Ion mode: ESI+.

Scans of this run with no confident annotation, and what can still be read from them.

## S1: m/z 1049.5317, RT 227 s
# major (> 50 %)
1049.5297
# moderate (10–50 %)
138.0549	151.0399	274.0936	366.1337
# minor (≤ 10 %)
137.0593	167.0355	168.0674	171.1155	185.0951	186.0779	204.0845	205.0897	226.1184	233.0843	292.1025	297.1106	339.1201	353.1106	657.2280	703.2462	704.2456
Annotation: Ion formula C52H82NaO20+; adduct and structure open. This ion alone may not settle the call.

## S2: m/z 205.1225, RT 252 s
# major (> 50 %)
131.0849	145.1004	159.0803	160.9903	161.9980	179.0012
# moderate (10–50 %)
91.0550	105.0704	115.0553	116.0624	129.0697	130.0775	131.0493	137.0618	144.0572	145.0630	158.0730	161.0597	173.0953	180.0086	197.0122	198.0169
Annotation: Ion formula C13H17O2+; adduct and structure open. This scan alone may not settle the call. Confidence 0.94.
Assigned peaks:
  161.0597 C10H9O2+ loss of C3H8
  159.0803 C11H11O+ loss of C2H6O
  158.0730 C11H10O+•
  145.1004 C11H13+ loss of C2H4O2
  144.0572 C10H8O+•
  131.0849 C10H11+ loss of C3H6O2
  131.0493 C9H7O+ loss of C4H10O
  130.0775 C10H10+•
  129.0697 C10H9+ loss of C3H8O2
  116.0624 C9H8+•
  115.0553 C9H7+ loss of C4H10O2
  105.0704 C8H9+
  91.0550 C7H7+
Chance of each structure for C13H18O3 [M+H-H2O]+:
  0.16 4-[2-(hydroxymethyl)-3-methylbut-1-enyl]-2-methoxyphenol, COc1cc(C=C(CO)C(C)C)ccc1O
  0.03 5-[2-(hydroxymethyl)-3-methylbut-1-enyl]-2-methoxyphenol, COc1ccc(C=C(CO)C(C)C)cc1O
  0.81 other

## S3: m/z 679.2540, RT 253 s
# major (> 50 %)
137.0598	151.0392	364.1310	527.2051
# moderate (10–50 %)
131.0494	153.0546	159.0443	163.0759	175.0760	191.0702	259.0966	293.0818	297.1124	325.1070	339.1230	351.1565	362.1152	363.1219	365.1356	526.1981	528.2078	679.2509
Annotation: Candidate ion formulas, none certain: C26H44N2NaO17+, score 0.10; C28H43N2O17+, score 0.08. Fragments with one fitting formula: 153.0546 C8H9O3+.
